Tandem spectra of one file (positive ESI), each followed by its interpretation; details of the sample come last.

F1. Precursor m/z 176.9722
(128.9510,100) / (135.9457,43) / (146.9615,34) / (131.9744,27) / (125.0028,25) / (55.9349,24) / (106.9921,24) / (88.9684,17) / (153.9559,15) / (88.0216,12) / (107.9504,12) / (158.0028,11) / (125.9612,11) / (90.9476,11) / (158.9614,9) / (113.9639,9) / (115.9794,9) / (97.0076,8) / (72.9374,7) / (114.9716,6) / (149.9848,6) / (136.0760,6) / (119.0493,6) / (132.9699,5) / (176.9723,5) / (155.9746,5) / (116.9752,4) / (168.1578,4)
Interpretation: Reads as inorganic or metal-containing ion. Estimated probability 0.80. It comes off at 1.3 min.

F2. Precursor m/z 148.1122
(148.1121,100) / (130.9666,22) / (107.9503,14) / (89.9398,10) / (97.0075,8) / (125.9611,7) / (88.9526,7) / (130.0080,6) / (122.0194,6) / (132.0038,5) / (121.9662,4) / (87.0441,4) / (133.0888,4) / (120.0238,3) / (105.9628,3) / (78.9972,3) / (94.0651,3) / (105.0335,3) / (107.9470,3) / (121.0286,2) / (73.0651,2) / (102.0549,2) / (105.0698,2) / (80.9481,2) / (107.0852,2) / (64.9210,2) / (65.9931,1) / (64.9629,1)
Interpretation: The ion is C10H14N+. Another ion of the same compound would help confirm this. It comes off at 1.1 min.

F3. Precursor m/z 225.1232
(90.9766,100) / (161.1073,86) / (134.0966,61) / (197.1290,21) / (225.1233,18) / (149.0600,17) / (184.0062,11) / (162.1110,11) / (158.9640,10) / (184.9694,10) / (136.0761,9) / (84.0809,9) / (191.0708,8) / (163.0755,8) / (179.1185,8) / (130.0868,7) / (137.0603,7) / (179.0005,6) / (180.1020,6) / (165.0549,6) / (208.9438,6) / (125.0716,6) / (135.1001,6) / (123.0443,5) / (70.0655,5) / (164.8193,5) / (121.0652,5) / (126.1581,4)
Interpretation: Likely formula C11H16N2O3 ([M+H]+, ion C11H17N2O3+). Class: Carboxylic acids and derivatives. Estimated probability 0.77. It comes off at 1.3 min.
Annotated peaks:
70.0655 = C4H8N+
84.0809 = C5H10N+
121.0652 = C8H9O+
123.0443 = C7H7O2+
125.0716 = C6H9N2O+
130.0868 = C6H12NO2+
134.0966 = C9H12N+
136.0761 = C8H10NO+
137.0603 = C8H9O2+
149.0600 = C9H9O2+
161.1073 = C10H13N2+
163.0755 = C10H11O2+
165.0549 = C9H9O3+
179.1185 = C10H15N2O+
180.1020 = C10H14NO2+
197.1290 = C10H17N2O2+
225.1233 = C11H17N2O3+ (precursor)
Structure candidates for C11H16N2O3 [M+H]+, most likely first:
30% 2-amino-6-(2-formylpyrrol-1-yl)hexanoic acid, NC(CCCCn1cccc1C=O)C(=O)O
4% O=CNC(CCCCn1cccc1)C(=O)O (in silico)
66% not listed

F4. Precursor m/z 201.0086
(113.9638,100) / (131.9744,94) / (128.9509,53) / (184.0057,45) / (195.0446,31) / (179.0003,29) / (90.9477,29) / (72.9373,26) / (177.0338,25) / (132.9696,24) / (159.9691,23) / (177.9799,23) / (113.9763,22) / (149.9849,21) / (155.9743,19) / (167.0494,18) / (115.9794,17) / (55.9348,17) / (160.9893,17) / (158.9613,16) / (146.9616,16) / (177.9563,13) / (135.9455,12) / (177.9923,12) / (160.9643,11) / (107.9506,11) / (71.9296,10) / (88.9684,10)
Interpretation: Reads as inorganic or metal-containing ion. Estimated probability 0.80. It comes off at 1.2 min.

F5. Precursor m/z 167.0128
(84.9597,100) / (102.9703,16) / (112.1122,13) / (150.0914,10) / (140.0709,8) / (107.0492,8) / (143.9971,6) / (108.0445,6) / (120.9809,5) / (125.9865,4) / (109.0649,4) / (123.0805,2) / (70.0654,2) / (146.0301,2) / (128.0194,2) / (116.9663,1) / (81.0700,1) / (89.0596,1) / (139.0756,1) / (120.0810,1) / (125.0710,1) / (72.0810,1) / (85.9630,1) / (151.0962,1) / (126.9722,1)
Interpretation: Reads as inorganic or metal-containing ion. Estimated probability 0.80. It comes off at 1.1 min.

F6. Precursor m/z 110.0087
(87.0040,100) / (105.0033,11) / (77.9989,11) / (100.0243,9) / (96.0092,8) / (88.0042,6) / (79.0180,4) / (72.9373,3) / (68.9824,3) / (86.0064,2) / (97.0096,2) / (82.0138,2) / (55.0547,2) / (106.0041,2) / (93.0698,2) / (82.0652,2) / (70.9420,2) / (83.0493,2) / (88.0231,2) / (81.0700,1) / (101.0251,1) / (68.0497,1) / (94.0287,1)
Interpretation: Probably not a sample metabolite as such: magnesium adduct ion, MgC3H4NO2+. Estimated probability 0.94. It comes off at 1.1 min.

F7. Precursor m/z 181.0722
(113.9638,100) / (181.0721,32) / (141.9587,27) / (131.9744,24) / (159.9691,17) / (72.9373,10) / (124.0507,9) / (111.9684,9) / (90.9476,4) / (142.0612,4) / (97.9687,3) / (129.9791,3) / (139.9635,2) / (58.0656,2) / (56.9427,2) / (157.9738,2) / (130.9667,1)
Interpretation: The ion is C7H9N4O2+. Much of the strong signal is not assigned to this ion. It comes off at 1.1 min.

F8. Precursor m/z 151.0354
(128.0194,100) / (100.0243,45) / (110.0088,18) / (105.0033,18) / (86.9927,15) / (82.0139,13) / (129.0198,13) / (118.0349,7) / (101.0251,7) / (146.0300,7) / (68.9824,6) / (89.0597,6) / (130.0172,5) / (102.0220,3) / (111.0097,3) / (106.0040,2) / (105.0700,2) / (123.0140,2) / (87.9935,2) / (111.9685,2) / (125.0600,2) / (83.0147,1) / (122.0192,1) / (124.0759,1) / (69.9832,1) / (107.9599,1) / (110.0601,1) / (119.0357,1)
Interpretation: Probably not a sample metabolite as such: magnesium adduct ion, MgC5H7N2O2+. Estimated probability 0.79. It comes off at 1.3 min.

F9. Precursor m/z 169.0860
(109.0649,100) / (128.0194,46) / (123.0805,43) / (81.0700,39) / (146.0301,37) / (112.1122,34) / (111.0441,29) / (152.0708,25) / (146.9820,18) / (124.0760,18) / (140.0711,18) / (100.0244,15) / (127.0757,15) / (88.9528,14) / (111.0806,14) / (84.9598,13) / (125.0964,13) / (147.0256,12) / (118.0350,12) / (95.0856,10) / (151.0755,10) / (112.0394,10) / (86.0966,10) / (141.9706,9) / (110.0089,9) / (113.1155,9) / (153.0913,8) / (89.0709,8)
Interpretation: Likely formula C9H12O3 ([M+H]+, ion C9H13O3+). Estimated probability 0.85. It comes off at 1.1 min.
Annotated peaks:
81.0700 = C6H9+
95.0856 = C7H11+
109.0649 = C7H9O+
111.0441 = C6H7O2+
111.0806 = C7H11O+
123.0805 = C8H11O+
125.0964 = C8H13O+
127.0757 = C7H11O2+
151.0755 = C9H11O2+
Structure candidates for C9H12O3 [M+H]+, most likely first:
19% 3,5-dimethyl-5-(2-oxopropyl)furan-2-one, CC(=O)CC1(C)C=C(C)C(=O)O1
8% 3-methyl-2-(3-oxobutyl)-2H-furan-5-one, CC(=O)CCC1OC(=O)C=C1C
7% CC(=O)CCC1=C(C)COC1=O (in silico)
3% CC(=O)CC1OC(=O)C(C)=C1C (in silico)
63% not listed

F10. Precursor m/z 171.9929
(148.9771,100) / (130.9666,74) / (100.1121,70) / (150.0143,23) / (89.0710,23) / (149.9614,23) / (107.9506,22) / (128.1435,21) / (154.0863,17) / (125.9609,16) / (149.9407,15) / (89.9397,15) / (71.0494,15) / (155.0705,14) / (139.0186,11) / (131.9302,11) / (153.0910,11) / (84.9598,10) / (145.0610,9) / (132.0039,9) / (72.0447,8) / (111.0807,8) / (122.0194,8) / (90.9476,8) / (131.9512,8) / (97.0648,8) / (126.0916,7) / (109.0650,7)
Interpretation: Reads as inorganic or metal-containing ion. Estimated probability 0.80. It comes off at 1.0 min.

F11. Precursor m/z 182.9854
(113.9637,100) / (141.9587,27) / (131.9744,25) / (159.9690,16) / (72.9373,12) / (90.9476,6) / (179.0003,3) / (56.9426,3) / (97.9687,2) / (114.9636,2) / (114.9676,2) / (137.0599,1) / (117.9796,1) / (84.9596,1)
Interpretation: Reads as inorganic or metal-containing ion. Estimated probability 0.80. It comes off at 1.2 min.

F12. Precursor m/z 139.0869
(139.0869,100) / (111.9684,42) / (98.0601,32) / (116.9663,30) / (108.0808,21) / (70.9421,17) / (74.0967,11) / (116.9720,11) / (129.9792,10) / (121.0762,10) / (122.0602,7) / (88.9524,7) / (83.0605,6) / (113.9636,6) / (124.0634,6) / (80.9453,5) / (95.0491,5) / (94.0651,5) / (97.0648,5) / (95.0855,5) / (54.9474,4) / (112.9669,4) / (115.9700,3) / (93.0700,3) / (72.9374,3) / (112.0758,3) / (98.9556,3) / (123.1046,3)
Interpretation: Losses from the precursor: NH3 to 122.0602, H2O to 121.0762, CH3NO to 94.0651. By mass alone: 122.0602 C7H8NO+, 121.0762 C7H9N2+, 112.0758 C6H10NO+, 108.0808 C7H10N+, 98.0601 C5H8NO+, 97.0648 C6H9O+, 95.0855 C7H11+, 95.0491 C6H7O+, 94.0651 C6H8N+, 93.0700 C7H9+, 83.0605 C4H7N2+, 74.0967 C4H12N+. It comes off at 1.3 min.

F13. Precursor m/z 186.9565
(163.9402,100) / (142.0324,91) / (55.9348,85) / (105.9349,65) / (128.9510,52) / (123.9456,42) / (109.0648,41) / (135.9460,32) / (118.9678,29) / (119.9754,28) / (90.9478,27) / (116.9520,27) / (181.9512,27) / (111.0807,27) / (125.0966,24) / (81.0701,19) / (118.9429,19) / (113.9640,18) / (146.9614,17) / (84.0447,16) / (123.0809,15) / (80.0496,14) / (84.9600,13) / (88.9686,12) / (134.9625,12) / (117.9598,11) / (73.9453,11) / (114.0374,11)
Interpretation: Reads as inorganic or metal-containing ion. Estimated probability 0.80. It comes off at 1.2 min.

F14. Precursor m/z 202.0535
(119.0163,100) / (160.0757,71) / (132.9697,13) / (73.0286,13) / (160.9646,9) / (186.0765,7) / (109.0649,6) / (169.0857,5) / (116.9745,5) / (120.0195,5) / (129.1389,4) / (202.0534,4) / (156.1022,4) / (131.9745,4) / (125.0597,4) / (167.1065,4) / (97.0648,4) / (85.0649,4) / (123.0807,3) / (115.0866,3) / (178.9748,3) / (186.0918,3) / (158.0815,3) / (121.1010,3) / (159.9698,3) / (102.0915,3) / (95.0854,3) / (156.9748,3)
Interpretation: Best ion formula, uncertain: C8H12NO3S+. Estimated probability 0.57. It comes off at 1.0 min.
Annotated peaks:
73.0286 = C3H5O2+
109.0649 = C7H9O+
119.0163 = C4H7O2S+
202.0534 = C8H12NO3S+ (precursor)

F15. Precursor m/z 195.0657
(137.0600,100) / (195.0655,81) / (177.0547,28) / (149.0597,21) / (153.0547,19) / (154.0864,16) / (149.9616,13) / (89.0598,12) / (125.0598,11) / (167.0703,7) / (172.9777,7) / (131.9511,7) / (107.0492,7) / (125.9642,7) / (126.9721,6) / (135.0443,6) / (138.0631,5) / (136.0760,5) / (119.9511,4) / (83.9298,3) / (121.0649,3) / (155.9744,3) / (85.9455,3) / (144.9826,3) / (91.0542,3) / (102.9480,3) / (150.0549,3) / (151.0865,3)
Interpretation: Likely formula C10H10O4 ([M+H]+, ion C10H11O4+). Estimated probability 0.86. It comes off at 1.1 min.
Annotated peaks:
107.0492 = C7H7O+
125.0598 = C7H9O2+
135.0443 = C8H7O2+
137.0600 = C8H9O2+
149.0597 = C9H9O2+
153.0547 = C8H9O3+
167.0703 = C9H11O3+
177.0547 = C10H9O3+
195.0655 = C10H11O4+ (precursor)

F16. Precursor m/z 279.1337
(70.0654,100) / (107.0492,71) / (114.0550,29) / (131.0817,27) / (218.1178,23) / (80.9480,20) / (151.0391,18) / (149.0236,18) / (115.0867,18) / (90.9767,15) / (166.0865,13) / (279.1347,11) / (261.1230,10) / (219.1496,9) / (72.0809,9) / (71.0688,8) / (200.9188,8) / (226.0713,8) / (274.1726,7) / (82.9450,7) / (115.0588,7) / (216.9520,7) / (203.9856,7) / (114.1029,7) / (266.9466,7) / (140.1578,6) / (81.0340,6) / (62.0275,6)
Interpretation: Likely formula C14H18N2O4 ([M+H]+, ion C14H19N2O4+). Estimated probability 0.78. It comes off at 1.3 min.
Annotated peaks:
70.0654 = C4H8N+
72.0809 = C4H10N+
81.0340 = C5H5O+
107.0492 = C7H7O+
114.0550 = C5H8NO2+
115.0867 = C5H11N2O+
131.0817 = C5H11N2O2+
149.0236 = C8H5O3+
151.0391 = C8H7O3+
166.0865 = C9H12NO2+
218.1178 = C13H16NO2+
261.1230 = C14H17N2O3+
279.1347 = C14H19N2O4+ (precursor)

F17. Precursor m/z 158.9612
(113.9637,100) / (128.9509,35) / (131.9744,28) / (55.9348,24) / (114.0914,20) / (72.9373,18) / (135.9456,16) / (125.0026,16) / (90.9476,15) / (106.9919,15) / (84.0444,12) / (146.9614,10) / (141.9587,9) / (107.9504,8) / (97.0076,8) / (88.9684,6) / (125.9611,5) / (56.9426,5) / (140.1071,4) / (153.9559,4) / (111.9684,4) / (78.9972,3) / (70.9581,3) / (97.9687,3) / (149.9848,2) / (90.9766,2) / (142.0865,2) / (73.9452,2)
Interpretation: Reads as inorganic or metal-containing ion. Estimated probability 0.80. It comes off at 1.1 min.

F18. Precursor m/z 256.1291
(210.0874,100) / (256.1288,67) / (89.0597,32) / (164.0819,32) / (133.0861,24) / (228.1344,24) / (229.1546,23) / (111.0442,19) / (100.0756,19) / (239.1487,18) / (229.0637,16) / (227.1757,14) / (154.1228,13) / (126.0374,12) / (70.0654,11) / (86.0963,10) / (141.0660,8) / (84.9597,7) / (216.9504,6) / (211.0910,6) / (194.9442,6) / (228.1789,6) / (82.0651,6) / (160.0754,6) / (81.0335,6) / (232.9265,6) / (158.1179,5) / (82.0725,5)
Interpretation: Likely formula C11H17N3O4 ([M+H]+, ion C11H18N3O4+). Estimated probability 0.79. It comes off at 1.1 min.
Annotated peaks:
70.0654 = C4H8N+
81.0335 = C5H5O+
82.0651 = C5H8N+
86.0963 = C5H12N+
89.0597 = C4H9O2+
100.0756 = C5H10NO+
111.0442 = C6H7O2+
133.0861 = C6H13O3+
141.0660 = C6H9N2O2+
154.1228 = C9H16NO+
158.1179 = C8H16NO2+
160.0754 = C10H10NO+
164.0819 = C8H10N3O+
210.0874 = C9H12N3O3+
228.1344 = C10H18N3O3+
256.1288 = C11H18N3O4+ (precursor)

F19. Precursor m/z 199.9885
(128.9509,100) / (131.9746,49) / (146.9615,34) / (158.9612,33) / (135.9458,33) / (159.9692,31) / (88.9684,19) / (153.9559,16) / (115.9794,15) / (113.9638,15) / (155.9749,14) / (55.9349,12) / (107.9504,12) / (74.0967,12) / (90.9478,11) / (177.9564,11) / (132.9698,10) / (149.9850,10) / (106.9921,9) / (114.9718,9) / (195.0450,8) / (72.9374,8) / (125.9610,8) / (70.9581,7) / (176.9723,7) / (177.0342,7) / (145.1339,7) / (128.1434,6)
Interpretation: Reads as inorganic or metal-containing ion. Estimated probability 0.80. It comes off at 1.3 min.

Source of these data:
Source: Homo sapiens
MS platform: Q Exactive
Clinical group: schizophrenia
Method: positive mode, Q Exactive
Material: stool
Data set: Schizophrenia and aging study
Keywords: Metabolomics, Stool, LC/MS
